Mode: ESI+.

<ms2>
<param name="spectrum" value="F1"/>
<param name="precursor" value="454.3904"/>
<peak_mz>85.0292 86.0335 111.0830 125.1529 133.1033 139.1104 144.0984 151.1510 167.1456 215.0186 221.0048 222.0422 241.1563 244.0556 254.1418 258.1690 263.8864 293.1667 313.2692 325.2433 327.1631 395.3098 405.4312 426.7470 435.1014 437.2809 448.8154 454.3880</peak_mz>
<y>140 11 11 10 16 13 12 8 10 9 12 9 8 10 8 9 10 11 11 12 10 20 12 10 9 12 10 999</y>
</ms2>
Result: The ion is C27H52NO4+. Likely class: Fatty Acyls. This scan alone may not settle the call. Retention 9.0 min.
Assigned peaks: 85.0292 C4H5O2+; 454.3880 precursor

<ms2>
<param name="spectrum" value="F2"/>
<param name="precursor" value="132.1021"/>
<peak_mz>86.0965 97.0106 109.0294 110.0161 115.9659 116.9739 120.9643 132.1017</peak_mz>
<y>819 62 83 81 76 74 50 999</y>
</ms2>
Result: Tentatively Leucine, CC(C)CC(N)C(=O)O or a related isomer (C6H13NO2, [M+H]+). Likely class: Carboxylic acids and derivatives. Retention 9.0 min.
Structure candidates for C6H13NO2 [M+H]+, most likely first: Leucine, CC(C)CC(N)C(=O)O: 0.51; Isoleucine, CCC(C)C(N)C(=O)O: 0.07; none of these: 0.42
Assigned peaks: 86.0965 C5H12N+ (CH2O2 lost); 132.1017 precursor

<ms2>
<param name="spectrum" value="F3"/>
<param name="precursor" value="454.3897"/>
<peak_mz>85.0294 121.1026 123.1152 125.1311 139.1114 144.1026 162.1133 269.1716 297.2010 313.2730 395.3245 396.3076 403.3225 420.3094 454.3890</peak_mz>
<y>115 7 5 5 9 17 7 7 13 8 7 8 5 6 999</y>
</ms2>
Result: Tentative composition C27H52NO4+. This scan alone may not settle the call. Retention 9.0 min.
Assigned peaks: 85.0294 C4H5O2+; 139.1114 C9H15O+; 144.1026 C7H14NO2+; 162.1133 C7H16NO3+; 313.2730 C19H37O3+ (C8H15NO lost); 454.3890 precursor

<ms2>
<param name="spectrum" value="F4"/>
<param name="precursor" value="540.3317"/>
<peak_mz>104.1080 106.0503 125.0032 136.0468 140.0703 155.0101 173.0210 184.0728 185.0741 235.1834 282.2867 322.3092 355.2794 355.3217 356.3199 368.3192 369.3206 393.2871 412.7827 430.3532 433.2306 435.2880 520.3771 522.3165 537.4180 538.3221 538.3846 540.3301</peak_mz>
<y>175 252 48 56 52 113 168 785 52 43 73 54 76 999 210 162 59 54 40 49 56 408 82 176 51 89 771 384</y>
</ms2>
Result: Tentatively the lipid LPS 19:0 (C25H50NO9P, [M+H]+). Retention 9.0 min.
Assigned peaks: 104.1080 C5H14NO+; 106.0503 C3H8NO3+; 140.0703 C7H10NO2+; 155.0101 C3H8O5P+; 173.0210 C3H10O6P+; 184.0728 C5H15NO4P+; 355.3217 C22H43O3+ (C3H8NO6P lost); 430.3532 C24H48NO5+ (CH3O4P lost); 435.2880 C22H44O6P+ (C3H7NO3 lost); 540.3301 precursor

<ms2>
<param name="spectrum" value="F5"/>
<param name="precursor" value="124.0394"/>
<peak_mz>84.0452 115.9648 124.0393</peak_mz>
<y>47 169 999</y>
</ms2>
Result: Tentative composition C6H6NO2+. This scan alone may not settle the call. Retention 9.0 min.

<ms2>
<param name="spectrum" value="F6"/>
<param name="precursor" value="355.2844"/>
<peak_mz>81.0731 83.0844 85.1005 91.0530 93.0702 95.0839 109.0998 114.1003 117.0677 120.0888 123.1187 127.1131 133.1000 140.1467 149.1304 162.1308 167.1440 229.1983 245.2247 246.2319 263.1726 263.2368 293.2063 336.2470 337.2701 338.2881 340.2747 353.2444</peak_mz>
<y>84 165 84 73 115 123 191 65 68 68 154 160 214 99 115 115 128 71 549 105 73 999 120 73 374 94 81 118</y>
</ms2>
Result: Likely formula C21H38O4 ([M+H]+, ion C21H39O4+). Retention 9.0 min.

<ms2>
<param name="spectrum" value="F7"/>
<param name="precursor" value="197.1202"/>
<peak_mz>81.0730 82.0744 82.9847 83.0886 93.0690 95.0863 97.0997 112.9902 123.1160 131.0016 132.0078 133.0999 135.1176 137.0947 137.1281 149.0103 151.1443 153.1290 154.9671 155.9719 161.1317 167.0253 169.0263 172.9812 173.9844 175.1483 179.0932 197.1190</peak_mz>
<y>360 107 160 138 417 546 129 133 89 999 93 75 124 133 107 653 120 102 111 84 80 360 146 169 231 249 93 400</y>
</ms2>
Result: Fragments with one fitting formula: 135.1176 C10H15+. No confident formula. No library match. Retention 9.0 min.

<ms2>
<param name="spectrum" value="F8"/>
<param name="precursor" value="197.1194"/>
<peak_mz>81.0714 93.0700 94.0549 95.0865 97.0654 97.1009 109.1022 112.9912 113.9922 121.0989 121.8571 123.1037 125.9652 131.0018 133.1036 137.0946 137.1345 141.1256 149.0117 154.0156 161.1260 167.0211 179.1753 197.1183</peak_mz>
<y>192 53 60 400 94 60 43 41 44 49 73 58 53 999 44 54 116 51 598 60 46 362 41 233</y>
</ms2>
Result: Fragments with one fitting formula: 97.0654 C6H9O+. No confident formula. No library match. Retention 9.0 min.

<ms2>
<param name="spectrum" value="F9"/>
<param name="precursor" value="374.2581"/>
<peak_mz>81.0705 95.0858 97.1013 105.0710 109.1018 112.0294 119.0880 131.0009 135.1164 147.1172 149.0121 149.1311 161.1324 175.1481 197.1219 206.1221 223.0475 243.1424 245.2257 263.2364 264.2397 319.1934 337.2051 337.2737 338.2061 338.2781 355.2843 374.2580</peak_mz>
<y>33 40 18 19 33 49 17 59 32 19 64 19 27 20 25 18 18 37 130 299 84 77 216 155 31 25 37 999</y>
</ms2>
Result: Fragments with one fitting formula: 161.1324 C12H17+, 147.1172 C11H15+, 135.1164 C10H15+, 109.1018 C8H13+, 97.1013 C7H13+, 95.0858 C7H11+, 81.0705 C6H9+. No confident formula. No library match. Retention 9.1 min.

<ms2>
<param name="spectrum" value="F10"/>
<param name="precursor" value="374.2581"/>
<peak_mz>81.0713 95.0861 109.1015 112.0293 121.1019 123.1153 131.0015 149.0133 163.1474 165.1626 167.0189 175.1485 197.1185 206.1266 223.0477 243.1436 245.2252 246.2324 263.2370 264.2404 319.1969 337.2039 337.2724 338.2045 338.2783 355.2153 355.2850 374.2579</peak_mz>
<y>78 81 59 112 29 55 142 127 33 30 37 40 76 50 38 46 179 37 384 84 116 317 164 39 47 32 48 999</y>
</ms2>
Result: Fragments with one fitting formula: 121.1019 C9H13+, 109.1015 C8H13+, 95.0861 C7H11+. No confident formula. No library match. Retention 9.1 min.

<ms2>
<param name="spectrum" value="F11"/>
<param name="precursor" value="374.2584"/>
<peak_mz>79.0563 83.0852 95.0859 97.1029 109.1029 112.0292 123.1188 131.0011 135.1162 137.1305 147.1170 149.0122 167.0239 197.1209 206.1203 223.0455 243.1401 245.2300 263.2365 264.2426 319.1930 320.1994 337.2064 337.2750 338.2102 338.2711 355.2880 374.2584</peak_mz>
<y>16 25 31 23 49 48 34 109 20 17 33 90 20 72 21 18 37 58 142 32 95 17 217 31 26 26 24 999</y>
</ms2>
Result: Fragments with one fitting formula: 147.1170 C11H15+, 95.0859 C7H11+, 83.0852 C6H11+. No confident formula. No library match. Retention 9.1 min.

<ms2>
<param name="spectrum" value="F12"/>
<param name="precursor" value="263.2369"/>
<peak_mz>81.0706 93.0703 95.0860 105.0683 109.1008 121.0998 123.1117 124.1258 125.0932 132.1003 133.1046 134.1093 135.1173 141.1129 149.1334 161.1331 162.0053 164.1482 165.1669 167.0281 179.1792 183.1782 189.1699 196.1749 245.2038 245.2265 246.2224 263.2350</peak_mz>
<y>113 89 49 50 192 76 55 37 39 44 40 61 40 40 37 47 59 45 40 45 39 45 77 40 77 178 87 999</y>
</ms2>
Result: Neutral losses: H2O to 245.2265. Fragments with one fitting formula: 161.1331 C12H17+, 149.1334 C11H17+, 135.1173 C10H15+, 109.1008 C8H13+, 95.0860 C7H11+, 93.0703 C7H9+, 81.0706 C6H9+. No confident formula. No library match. Retention 9.1 min.

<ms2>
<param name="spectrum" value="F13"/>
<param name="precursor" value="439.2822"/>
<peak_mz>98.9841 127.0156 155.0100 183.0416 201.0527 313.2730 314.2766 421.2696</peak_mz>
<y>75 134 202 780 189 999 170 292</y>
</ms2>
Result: Tentatively CCCCCCCCCCCCCCCC(=O)OCC(O)COP(=O)(O)OCC or a related isomer (C21H43O7P, [M+H]+). Likely class: Glycerophospholipids. Retention 9.1 min.
Structure candidates for C21H43O7P [M+H]+, most likely first: CCCCCCCCCCCCCCCC(=O)OCC(O)COP(=O)(O)OCC: 0.60; CCCCCCCCCCCCCCCC(=O)OCC(O)COP(=O)(OC)OC: 0.09; none of these: 0.31
Assigned peaks: 98.9841 H4O4P+; 127.0156 C2H8O4P+; 155.0100 C3H8O5P+; 183.0416 C5H12O5P+; 201.0527 C5H14O6P+; 313.2730 C19H37O3+ (C2H7O4P lost)

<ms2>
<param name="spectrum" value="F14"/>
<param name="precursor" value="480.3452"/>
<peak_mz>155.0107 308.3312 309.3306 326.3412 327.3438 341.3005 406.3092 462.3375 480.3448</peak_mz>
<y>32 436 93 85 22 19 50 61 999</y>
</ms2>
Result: Likely formula C24H50NO6P ([M+H]+, ion C24H51NO6P+). Likely class: Glycerophospholipids. Retention 9.1 min.
Structure candidates, most likely first: CCCCCCCCCCCCCCC=CC(C[N+](C)(C)C)OP(=O)(O)OCC(O)CO as [M+H]+: 0.05; CCCCCCCCC=CCCCCCCCCCNCCOP(=O)(O)OCC(O)CO as [M+H]+ (in silico): 0.05; none of these: 0.90
Assigned peaks: 155.0107 C3H8O5P+; 308.3312 C21H42N+ (C3H9O6P lost); 326.3412 C21H44NO+ (C3H7O5P lost); 406.3092 C21H45NO4P+ (C3H6O2 lost); 480.3448 precursor

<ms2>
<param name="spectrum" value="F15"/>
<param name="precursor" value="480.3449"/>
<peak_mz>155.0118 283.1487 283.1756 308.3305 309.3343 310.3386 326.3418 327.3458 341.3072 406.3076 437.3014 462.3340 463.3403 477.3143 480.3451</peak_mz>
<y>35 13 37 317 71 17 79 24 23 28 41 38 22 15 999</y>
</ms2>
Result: Tentative composition C24H51NO6P+. This scan alone may not settle the call. Retention 9.1 min.
Assigned peaks: 308.3305 C21H42N+ (C3H9O6P lost); 326.3418 C21H44NO+ (C3H7O5P lost); 406.3076 C21H45NO4P+ (C3H6O2 lost); 462.3340 C24H49NO5P+ (H2O lost); 480.3451 precursor

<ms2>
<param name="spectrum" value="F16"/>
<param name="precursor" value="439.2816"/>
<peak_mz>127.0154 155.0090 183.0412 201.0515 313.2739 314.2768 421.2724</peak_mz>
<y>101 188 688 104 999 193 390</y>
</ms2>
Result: Tentatively CCCCCCCCCCCCCCCC(=O)OCC(O)COP(=O)(O)OCC or a related isomer (C21H43O7P, [M+H]+). Likely class: Glycerophospholipids. Retention 9.1 min.
Structure candidates for C21H43O7P [M+H]+, most likely first: CCCCCCCCCCCCCCCC(=O)OCC(O)COP(=O)(O)OCC: 0.60; CCCCCCCCCCCCCCCC(=O)OCC(O)COP(=O)(OC)OC: 0.09; none of these: 0.31
Assigned peaks: 127.0154 C2H8O4P+; 183.0412 C5H12O5P+; 313.2739 C19H37O3+ (C2H7O4P lost); 421.2724 C21H42O6P+ (H2O lost)

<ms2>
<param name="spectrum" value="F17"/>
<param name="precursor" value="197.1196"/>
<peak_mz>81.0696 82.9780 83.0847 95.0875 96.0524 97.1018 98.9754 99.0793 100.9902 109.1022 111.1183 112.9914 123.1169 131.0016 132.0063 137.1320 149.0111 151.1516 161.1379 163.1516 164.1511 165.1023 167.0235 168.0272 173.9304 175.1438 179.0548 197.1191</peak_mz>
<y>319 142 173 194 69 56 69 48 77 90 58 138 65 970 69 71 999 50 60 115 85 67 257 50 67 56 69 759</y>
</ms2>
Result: Fragments with one fitting formula: 97.1018 C7H13+. No confident formula. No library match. Retention 9.2 min.

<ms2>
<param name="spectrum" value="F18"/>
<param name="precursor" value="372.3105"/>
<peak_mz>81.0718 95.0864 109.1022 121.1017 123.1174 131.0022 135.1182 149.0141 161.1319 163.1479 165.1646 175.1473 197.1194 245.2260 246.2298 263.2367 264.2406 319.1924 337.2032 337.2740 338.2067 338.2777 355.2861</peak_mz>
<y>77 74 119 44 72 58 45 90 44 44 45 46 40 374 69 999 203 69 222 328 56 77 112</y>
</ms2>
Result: Tentatively the lipid MG 18:2 (C21H38O4, [M+NH4]+). This scan alone may not settle the call. Retention 9.2 min.
Assigned peaks: 95.0864 C7H11+; 109.1022 C8H13+; 121.1017 C9H13+; 123.1174 C9H15+; 161.1319 C12H17+; 163.1479 C12H19+; 165.1646 C12H21+; 245.2260 C18H29+ (C3H13NO4 lost); 263.2367 C18H31O+ (C3H11NO3 lost); 337.2740 C21H37O3+ (H2O + NH3 lost); 355.2861 C21H39O4+ (NH3 lost)

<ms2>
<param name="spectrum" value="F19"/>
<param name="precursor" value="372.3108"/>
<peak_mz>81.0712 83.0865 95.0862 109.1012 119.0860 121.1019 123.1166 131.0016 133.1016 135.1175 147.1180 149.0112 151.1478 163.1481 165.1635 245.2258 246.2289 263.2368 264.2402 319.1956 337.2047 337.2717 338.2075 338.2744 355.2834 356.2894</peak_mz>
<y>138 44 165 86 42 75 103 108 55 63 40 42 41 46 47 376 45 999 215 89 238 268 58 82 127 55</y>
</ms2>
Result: Likely formula C21H38O4 ([M+NH4]+, ion C21H42NO4+). Retention 9.2 min.
Assigned peaks: 83.0865 C6H11+; 95.0862 C7H11+; 109.1012 C8H13+; 119.0860 C9H11+; 121.1019 C9H13+; 123.1166 C9H15+; 133.1016 C10H13+; 135.1175 C10H15+; 147.1180 C11H15+; 151.1478 C11H19+; 163.1481 C12H19+; 165.1635 C12H21+; 245.2258 C18H29+ (C3H13NO4 lost); 263.2368 C18H31O+ (C3H11NO3 lost); 355.2834 C21H39O4+ (NH3 lost)

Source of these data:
Species: Mus musculus
Mass spectrometer: maXis
Preparation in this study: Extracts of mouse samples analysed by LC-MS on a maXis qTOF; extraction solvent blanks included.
Genotype: wild type
Model: MUP-uPA
Dataset: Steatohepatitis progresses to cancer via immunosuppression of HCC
